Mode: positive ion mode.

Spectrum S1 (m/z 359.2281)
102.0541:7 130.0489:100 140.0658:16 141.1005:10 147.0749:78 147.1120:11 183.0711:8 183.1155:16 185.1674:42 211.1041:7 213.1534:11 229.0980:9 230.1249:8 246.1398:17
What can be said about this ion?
Tentative composition C16H31N4O5+. Confidence 0.54. Eluted at 32 s.
Assigned peaks: 211.1041 C5H15N4O5+; 183.1155 C14H15+; 147.1120 C6H15N2O2+; 147.0749 C5H11N2O3+; 141.1005 C7H13N2O+; 130.0489 C5H8NO3+; 102.0541 C4H8NO2+
Chance of each structure for C16H30N4O5 [M+H]+: Leu-Val-Gln, CC(C)CC(N)C(=O)NC(C(=O)NC(CCC(N)=O)C(=O)O)C(C)C: 0.21; Val-Leu-Gln, CC(C)CC(NC(=O)C(N)C(C)C)C(=O)NC(CCC(N)=O)C(=O)O: 0.08; Ile-Val-Gln, CCC(C)C(N)C(=O)NC(C(=O)NC(CCC(N)=O)C(=O)O)C(C)C: 0.07; not listed: 0.64

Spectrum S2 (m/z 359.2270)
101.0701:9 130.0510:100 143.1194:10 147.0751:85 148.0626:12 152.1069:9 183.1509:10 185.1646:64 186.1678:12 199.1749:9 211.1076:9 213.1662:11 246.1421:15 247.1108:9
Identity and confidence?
Tentative composition C16H31N4O5+. Confidence 0.52. Eluted at 64 s.
Assigned peaks: 246.1421 C10H20N3O4+; 211.1076 C10H15N2O3+; 185.1646 C10H21N2O+; 152.1069 C9H14NO+; 147.0751 C5H11N2O3+; 130.0510 C5H8NO3+; 101.0701 C4H9N2O+
Chance of each structure for C16H30N4O5 [M+H]+: Leu-Val-Gln, CC(C)CC(N)C(=O)NC(C(=O)NC(CCC(N)=O)C(=O)O)C(C)C: 0.19; Val-Ile-Gln, CCC(C)C(NC(=O)C(N)C(C)C)C(=O)NC(CCC(N)=O)C(=O)O: 0.11; Ile-Val-Gln, CCC(C)C(N)C(=O)NC(C(=O)NC(CCC(N)=O)C(=O)O)C(C)C: 0.06; Val-Leu-Gln, CC(C)CC(NC(=O)C(N)C(C)C)C(=O)NC(CCC(N)=O)C(=O)O: 0.05; not listed: 0.59

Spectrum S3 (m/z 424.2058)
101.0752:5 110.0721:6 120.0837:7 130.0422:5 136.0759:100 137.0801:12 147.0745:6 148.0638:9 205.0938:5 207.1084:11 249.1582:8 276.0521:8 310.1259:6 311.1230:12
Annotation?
Likely formula C20H29N3O7 ([M+H]+, ion C20H30N3O7+). Confidence 0.83. Eluted at 75 s.
Assigned peaks: 311.1230 C14H19N2O6+; 310.1259 C15H20NO6+; 249.1582 C14H21N2O2+; 147.0745 C5H11N2O3+; 136.0759 C8H10NO+
Chance of each structure for C20H29N3O7 [M+H]+: Tyr-Leu-Glu, CC(C)CC(NC(=O)C(N)Cc1ccc(O)cc1)C(=O)NC(CCC(=O)O)C(=O)O: 0.13; Leu-Tyr-Glu, CC(C)CC(N)C(=O)NC(Cc1ccc(O)cc1)C(=O)NC(CCC(=O)O)C(=O)O: 0.07; Tyr-Glu-Leu, CC(C)CC(NC(=O)C(CCC(=O)O)NC(=O)C(N)Cc1ccc(O)cc1)C(=O)O: 0.05; Tyr-Ile-Glu, CCC(C)C(NC(=O)C(N)Cc1ccc(O)cc1)C(=O)NC(CCC(=O)O)C(=O)O: 0.04; Ile-Tyr-Glu, CCC(C)C(N)C(=O)NC(Cc1ccc(O)cc1)C(=O)NC(CCC(=O)O)C(=O)O: 0.04; not listed: 0.67

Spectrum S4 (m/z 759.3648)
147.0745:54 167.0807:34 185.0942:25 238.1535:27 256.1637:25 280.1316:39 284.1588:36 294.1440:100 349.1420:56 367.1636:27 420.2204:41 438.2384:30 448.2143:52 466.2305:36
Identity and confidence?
Low-mass fragments fit 147.0745 C5H11N2O3+. Formula: undetermined. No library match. Eluted at 196 s.

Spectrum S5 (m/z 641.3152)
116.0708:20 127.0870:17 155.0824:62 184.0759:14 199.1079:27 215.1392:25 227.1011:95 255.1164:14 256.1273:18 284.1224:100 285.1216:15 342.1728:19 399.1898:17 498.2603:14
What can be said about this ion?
Low-mass fragments fit 116.0708 C5H10NO2+. Formula: undetermined. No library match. Eluted at 198 s.

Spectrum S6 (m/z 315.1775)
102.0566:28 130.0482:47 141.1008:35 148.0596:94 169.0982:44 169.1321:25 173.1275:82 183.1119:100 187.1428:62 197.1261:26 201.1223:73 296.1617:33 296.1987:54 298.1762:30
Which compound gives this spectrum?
Formula: undetermined. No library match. Eluted at 200 s.

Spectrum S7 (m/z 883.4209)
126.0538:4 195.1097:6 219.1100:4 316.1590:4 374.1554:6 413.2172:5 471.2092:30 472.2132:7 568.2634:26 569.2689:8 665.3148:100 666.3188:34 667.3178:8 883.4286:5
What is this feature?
Tentatively the lipid LPC 10:1;O2 (C18H36NO9P, [2M+H]+). Another ion of the same compound would help confirm this. Confidence 0.57. Eluted at 201 s.

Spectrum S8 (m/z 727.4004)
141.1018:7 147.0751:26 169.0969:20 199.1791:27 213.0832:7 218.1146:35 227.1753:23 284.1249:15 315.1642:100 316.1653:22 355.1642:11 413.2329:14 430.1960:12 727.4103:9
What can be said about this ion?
Low-mass fragments fit 147.0751 C5H11N2O3+. Ranked ion formulas (unconfirmed): C32H55N8O11+ (score 0.13, explains 100%). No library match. Eluted at 202 s.

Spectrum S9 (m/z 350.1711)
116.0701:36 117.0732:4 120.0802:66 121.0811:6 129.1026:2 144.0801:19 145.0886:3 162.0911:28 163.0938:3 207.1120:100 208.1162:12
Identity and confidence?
Tentatively Ser-Phe-Pro, NC(CO)C(=O)NC(Cc1ccccc1)C(=O)N1CCCC1C(=O)O or a related isomer (C17H23N3O5, [M+H]+). Confidence 0.51. Eluted at 209 s.
Assigned peaks: 207.1120 C11H15N2O2+; 162.0911 C10H12NO+; 144.0801 C10H10N+; 120.0802 C8H10N+; 116.0701 C5H10NO2+
Chance of each structure for C17H23N3O5 [M+H]+: Ser-Phe-Pro, NC(CO)C(=O)NC(Cc1ccccc1)C(=O)N1CCCC1C(=O)O: 0.34; Phe-Ser-Pro, NC(Cc1ccccc1)C(=O)NC(CO)C(=O)N1CCCC1C(=O)O: 0.04; not listed: 0.62

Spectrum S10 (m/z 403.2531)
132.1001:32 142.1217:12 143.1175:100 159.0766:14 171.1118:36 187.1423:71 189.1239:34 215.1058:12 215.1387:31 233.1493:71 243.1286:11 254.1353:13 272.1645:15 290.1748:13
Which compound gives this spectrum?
Formula: undetermined. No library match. Eluted at 217 s.

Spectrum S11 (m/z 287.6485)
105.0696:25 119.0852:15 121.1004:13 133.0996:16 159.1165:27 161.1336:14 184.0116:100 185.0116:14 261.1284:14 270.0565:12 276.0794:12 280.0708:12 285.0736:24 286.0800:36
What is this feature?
Formula: undetermined. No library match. Eluted at 231 s.

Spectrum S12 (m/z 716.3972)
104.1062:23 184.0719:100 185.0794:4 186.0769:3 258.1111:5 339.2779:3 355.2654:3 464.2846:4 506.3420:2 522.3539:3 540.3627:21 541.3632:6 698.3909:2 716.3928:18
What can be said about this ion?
Neutral losses: C6H8O6 to 540.3627. Low-mass fragments fit 104.1062 C5H14NO+. Commonly read as 104.1062 (choline), though other structures fit. Formula: undetermined. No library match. Eluted at 285 s.

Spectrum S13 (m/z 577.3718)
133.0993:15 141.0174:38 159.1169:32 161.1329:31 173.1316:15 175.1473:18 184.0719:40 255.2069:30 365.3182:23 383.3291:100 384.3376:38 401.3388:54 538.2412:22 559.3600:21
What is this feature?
Neutral losses: H2O to 559.3600, C6H8O6 to 401.3388. Low-mass fragments fit 161.1329 C12H17+, 159.1169 C12H15+. Ranked ion formulas (unconfirmed): C34H49N4O4+ (score 0.15, explains 92%). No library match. Eluted at 287 s.

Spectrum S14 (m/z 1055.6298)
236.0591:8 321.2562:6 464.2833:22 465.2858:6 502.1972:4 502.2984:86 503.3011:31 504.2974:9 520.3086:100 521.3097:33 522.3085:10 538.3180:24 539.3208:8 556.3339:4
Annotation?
Tentative composition C54H98NaO14P2+. Another ion of the same compound would help confirm this. Much of the strong signal is not assigned to this ion. Eluted at 300 s.

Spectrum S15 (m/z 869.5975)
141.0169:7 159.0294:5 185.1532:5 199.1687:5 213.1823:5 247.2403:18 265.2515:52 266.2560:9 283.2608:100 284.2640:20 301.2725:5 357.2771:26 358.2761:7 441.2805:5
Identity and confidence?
Tentative composition C50H84NaO10+. The selected precursor is its M+2 isotope peak. Confidence 0.72. Eluted at 333 s.

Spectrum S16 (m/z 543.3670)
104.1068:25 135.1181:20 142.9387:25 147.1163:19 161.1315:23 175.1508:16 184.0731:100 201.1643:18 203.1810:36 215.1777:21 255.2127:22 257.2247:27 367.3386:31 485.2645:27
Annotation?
Neutral losses: C6H8O6 to 367.3386. Low-mass fragments fit 147.1163 C11H15+, 104.1068 C5H14NO+. Commonly read as 104.1068 (choline), though other structures fit. Formula: undetermined. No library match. Eluted at 360 s.

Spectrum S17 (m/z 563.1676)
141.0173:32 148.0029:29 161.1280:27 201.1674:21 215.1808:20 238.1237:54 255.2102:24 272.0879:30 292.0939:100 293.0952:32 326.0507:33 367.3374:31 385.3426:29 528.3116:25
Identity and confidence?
Formula: undetermined. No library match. Eluted at 376 s.

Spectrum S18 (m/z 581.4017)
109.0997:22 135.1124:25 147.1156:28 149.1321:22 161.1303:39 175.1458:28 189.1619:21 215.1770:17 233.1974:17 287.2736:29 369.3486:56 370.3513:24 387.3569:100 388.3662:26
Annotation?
Tentative composition C33H57O8+. Confidence 0.80. Eluted at 414 s.
Assigned peaks: 369.3486 C27H45+; 287.2736 C21H35+; 215.1770 C16H23+; 189.1619 C14H21+; 149.1321 C11H17+; 147.1156 C11H15+; 109.0997 C8H13+

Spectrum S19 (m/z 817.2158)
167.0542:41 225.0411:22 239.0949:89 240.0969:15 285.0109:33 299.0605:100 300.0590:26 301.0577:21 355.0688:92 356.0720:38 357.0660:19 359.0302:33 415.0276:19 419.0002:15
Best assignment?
Likely siloxane background ion. Confidence 0.95. Eluted at 556 s.

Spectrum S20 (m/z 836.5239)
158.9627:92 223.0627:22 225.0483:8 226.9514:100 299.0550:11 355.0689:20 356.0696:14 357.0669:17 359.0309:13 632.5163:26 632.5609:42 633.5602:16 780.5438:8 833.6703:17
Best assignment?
Tentative composition C38H78NO18+. The call may need more than this one scan. Much of the strong signal is not assigned to this ion. Eluted at 607 s.

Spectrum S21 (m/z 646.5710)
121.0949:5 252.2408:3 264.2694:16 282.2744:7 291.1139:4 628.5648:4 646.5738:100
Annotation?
Likely the lipid Cer 39:1;O3 (C39H77NO4, [M+Na]+). Confidence 0.72. Eluted at 626 s.
Assigned peaks: 646.5738 precursor; 628.5648 C39H75NNaO3+ (loss of H2O); 264.2694 C18H34N+

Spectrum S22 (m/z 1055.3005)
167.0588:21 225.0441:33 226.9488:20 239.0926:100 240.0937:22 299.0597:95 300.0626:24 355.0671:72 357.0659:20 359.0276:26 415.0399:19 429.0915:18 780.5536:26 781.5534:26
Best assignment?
Likely siloxane background ion. A better scan would help confirm this. Confidence 0.93. Eluted at 640 s.

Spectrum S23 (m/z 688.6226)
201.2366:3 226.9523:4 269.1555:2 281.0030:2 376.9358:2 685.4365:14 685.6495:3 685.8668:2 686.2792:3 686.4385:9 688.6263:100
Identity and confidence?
Tentative composition C42H83NNaO4+. Another ion of the same compound would help confirm this. Eluted at 715 s.

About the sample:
Source given for the study: animalia
MS platform: maXis
Preparation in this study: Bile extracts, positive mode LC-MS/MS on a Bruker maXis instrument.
Method: positive mode LC-MS/MS, maXis
Material: bile
Title: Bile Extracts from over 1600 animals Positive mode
